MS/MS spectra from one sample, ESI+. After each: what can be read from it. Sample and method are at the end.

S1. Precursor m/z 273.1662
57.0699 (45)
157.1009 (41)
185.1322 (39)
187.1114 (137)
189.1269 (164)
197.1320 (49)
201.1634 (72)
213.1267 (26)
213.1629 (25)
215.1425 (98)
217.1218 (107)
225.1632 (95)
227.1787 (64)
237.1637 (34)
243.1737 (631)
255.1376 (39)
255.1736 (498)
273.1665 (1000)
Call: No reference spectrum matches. Formula: undetermined. Losses from the precursor: CH4S to 225.1632. By mass alone: 157.1009 C12H13+, 57.0699 C4H9+. tR 18.7 min.

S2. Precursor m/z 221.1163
57.0699 (58) (C4H9+)
95.0853 (29) (C7H11+)
105.0697 (30) (C8H9+)
119.0854 (33) (C9H11+)
133.1010 (41) (C10H13+)
137.0595 (66) (C8H9O2+)
147.1165 (31) (C11H15+)
151.1115 (34) (C10H15O+)
161.0959 (45) (C11H13O+)
161.1322 (53)
165.0543 (178) (C9H9O3+)
175.1115 (59) (C12H15O+)
175.1478 (76)
179.1063 (69) (C11H15O2+)
193.1219 (100) (C12H17O2+)
203.1427 (32)
203.1789 (49)
221.1167 (1000) (C13H17O3+ precursor)
Call: The ion is C13H17O3+. A better scan would help confirm this. tR 18.7 min.

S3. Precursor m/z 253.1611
81.0698 (39) (C6H9+)
95.0854 (68) (C7H11+)
105.0697 (92) (C8H9+)
107.0852 (41) (C8H11+)
109.1011 (53) (C8H13+)
119.0853 (335) (C9H11+)
121.1010 (44) (C9H13+)
123.1165 (43) (C9H15+)
133.1009 (57) (C10H13+)
147.1165 (105) (C11H15+)
161.1320 (43) (C12H17+)
165.0543 (77)
177.1636 (35) (C13H21+)
203.1790 (207) (C15H23+)
221.1166 (306)
235.1325 (37)
235.1477 (32)
253.1611 (1000) (C15H25OS+ precursor)
Call: Best ion formula, uncertain: C15H25OS+. A better scan would help confirm this. tR 18.7 min.

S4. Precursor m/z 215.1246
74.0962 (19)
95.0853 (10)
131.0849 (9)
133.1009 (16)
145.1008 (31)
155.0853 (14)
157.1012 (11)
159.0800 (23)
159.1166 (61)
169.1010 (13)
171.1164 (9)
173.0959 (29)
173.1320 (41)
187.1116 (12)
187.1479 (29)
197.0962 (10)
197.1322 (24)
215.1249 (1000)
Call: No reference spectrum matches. Formula: undetermined. By mass alone: 74.0962 C4H12N+. tR 18.8 min.

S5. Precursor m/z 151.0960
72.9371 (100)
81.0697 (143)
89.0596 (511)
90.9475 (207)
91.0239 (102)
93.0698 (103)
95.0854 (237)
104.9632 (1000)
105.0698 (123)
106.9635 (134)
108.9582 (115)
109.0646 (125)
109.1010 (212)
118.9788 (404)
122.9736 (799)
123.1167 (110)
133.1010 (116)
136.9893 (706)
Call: Ion C6H15O4+, likely [M+H]+ of C6H14O4; structure open. Much of the strong signal is not assigned to this ion. tR 18.8 min.

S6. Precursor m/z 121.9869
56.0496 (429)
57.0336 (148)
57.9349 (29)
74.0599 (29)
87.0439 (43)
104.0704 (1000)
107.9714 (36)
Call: Reads as inorganic or metal-containing ion. A better scan would help confirm this. tR 18.8 min.

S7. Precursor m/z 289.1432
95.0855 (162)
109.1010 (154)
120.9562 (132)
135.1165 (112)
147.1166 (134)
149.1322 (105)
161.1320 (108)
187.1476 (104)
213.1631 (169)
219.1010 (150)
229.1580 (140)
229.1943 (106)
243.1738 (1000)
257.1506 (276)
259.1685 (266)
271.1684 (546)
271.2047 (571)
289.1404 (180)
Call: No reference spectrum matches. Formula: undetermined. By mass alone: 161.1320 C12H17+, 149.1322 C11H17+, 147.1166 C11H15+, 135.1165 C10H15+, 109.1010 C8H13+, 95.0855 C7H11+. tR 18.8 min.

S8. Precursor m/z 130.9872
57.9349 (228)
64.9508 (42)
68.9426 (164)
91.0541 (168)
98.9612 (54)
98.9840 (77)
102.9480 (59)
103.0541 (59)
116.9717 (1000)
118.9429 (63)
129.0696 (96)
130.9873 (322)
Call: Reads as inorganic or metal-containing ion. tR 18.8 min.

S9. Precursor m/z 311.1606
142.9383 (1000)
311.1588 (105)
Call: Best ion formula, uncertain: C18H24NaO3+. This ion alone may not settle the call. Much of the strong signal is not assigned to this ion. tR 18.8 min.

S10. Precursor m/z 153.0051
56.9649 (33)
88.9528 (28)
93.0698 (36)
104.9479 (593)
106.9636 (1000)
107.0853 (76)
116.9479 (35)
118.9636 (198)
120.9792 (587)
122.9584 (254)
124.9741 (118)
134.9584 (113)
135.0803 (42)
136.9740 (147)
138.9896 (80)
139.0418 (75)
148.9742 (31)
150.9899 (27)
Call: Reads as inorganic or metal-containing ion. tR 18.9 min.

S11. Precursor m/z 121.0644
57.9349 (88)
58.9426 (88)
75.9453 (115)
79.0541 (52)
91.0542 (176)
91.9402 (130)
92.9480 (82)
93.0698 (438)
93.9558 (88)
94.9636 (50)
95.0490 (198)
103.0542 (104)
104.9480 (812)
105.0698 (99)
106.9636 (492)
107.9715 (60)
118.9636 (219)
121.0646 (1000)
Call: Best ion formula, uncertain: C8H9O+. tR 18.9 min.

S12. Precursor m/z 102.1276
56.0495 (12)
57.0699 (6) (C4H9+)
58.0652 (55) (C3H8N+)
72.0806 (16) (C4H10N+)
74.0599 (61)
74.0963 (109) (C4H12N+)
85.0283 (7)
102.1275 (1000) (C6H16N+ precursor)
Call: [M+H]+ of C6H15N; best candidate, uncertain: Triethylamine, CCN(CC)CC. tR 18.9 min.
Possible structures for C6H15N [M+H]+ (probability): Triethylamine, CCN(CC)CC: 0.55 | other: 0.45

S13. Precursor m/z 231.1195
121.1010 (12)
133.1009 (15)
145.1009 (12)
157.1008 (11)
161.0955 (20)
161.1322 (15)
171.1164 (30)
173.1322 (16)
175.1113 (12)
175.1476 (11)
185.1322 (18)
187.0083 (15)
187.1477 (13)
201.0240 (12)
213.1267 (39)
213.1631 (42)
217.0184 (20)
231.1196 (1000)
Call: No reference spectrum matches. Formula: undetermined. By mass alone: 173.1322 C13H17+, 171.1164 C13H15+, 157.1008 C12H13+, 145.1009 C11H13+, 133.1009 C10H13+, 121.1010 C9H13+. tR 18.9 min.

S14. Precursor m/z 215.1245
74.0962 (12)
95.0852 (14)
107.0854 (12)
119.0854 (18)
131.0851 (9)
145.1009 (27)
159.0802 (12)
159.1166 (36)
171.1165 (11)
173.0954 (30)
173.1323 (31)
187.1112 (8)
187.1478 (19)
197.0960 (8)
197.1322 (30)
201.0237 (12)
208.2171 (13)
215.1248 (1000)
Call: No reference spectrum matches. Formula: undetermined. tR 18.9 min.

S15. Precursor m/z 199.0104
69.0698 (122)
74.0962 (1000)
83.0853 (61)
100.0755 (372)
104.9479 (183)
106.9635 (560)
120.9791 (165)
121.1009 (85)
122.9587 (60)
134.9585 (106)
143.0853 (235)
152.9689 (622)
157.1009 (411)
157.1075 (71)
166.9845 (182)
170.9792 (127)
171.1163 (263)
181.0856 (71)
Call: Reads as nickel adduct ion (NiC4H13O5+). tR 18.9 min.

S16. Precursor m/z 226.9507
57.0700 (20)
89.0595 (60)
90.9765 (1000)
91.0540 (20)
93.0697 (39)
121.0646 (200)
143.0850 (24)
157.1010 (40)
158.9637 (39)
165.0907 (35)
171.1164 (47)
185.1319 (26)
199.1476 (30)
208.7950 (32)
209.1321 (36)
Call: Reads as salt cluster ion (C3HO4F3Na3+). tR 19.0 min.

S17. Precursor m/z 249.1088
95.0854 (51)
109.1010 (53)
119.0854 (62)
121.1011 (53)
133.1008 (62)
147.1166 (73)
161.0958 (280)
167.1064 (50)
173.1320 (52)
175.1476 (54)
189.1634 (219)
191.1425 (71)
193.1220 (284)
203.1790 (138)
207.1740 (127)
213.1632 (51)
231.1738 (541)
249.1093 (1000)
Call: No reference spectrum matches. Formula: undetermined. By mass alone: 147.1166 C11H15+, 133.1008 C10H13+, 121.1011 C9H13+, 119.0854 C9H11+, 109.1010 C8H13+, 95.0854 C7H11+. tR 19.0 min.

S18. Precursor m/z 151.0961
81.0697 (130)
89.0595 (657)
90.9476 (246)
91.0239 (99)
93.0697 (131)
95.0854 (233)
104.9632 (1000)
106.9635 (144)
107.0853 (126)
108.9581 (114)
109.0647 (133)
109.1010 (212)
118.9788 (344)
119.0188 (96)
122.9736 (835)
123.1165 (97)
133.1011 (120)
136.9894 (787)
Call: Ion C6H15O4+, likely [M+H]+ of C6H14O4; structure open. Much of the strong signal is not assigned to this ion. tR 19.0 min.

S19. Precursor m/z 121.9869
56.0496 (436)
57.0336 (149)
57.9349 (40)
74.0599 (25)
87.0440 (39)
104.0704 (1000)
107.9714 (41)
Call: Reads as inorganic or metal-containing ion. A better scan would help confirm this. tR 19.0 min.

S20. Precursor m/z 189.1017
56.0497 (6) (C3H6N+)
81.0698 (12) (C6H9+)
93.0698 (9) (C7H9+)
95.0855 (20) (C7H11+)
105.0697 (24) (C8H9+)
107.0854 (16) (C8H11+)
109.1011 (9)
119.0854 (55) (C9H11+)
121.1011 (9) (C9H13+)
133.1010 (62) (C10H13+)
143.0853 (15)
145.1009 (7)
147.0801 (12) (C10H11O+)
147.1165 (42)
161.0957 (11)
161.1324 (25)
171.1165 (15)
189.1019 (1000) (C11H13N2O+ precursor)
Call: Best ion formula, uncertain: C11H13N2O+. tR 19.0 min.
Possible structures for C11H12N2O [M+H]+ (probability): Antipyrine, Cc1cc(=O)n(-c2ccccc2)n1C: 0.20 | other: 0.80

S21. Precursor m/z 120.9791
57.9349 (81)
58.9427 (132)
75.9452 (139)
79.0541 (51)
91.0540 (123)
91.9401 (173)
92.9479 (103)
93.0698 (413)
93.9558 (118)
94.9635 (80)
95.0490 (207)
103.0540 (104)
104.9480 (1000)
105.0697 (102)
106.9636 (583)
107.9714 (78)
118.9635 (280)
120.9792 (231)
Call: Reads as inorganic or metal-containing ion. tR 19.0 min.

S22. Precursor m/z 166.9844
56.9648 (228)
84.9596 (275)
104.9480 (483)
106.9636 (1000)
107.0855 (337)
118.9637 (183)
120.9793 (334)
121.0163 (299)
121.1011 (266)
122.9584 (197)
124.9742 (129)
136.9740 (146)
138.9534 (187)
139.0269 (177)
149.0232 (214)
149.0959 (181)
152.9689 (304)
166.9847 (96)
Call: Reads as nickel adduct ion (NiC3H9O4+). tR 19.1 min.

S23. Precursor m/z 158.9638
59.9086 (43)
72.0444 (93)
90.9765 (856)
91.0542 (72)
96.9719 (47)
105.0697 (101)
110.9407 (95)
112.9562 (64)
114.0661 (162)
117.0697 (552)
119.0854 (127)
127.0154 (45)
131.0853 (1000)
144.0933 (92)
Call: Reads as inorganic or metal-containing ion. A better scan would help confirm this. tR 19.1 min.

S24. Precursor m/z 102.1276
56.0496 (10)
58.0652 (49) (C3H8N+)
72.0807 (16) (C4H10N+)
74.0599 (55)
74.0963 (112) (C4H12N+)
85.0283 (5)
102.1276 (1000) (C6H16N+ precursor)
Call: Likely Triethylamine, CCN(CC)CC (C6H15N, [M+H]+). tR 19.1 min.
Possible structures for C6H15N [M+H]+ (probability): Triethylamine, CCN(CC)CC: 0.75 | other: 0.25

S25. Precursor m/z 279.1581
57.0700 (307) (C4H9+)
149.0231 (1000) (C8H5O3+)
163.0387 (20)
167.0335 (31)
181.0492 (41) (C9H9O4+)
195.0800 (28)
223.0749 (98)
251.0701 (21)
Call: [M+H]+ of C16H22O4; a weak lead is Dibutyl phthalate, CCCCOC(=O)c1ccccc1C(=O)OCCCC or something close to it. Class: Benzene and substituted derivatives. tR 19.1 min.
Possible structures for C16H22O4 [M+H]+ (probability): Dibutyl phthalate, CCCCOC(=O)c1ccccc1C(=O)OCCCC: 0.54 | Diisobutyl phthalate, CC(C)COC(=O)c1ccccc1C(=O)OCC(C)C: 0.11 | other: 0.35

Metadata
Acquired on: Q Exactive HF
This injection: material: river surface water; extract: solid-phase extraction (HLB disk), acetonitrile/water 10:90; setting: river, Luxembourg monitoring; method: LC-HRMS Q Exactive HF, positive mode
Title: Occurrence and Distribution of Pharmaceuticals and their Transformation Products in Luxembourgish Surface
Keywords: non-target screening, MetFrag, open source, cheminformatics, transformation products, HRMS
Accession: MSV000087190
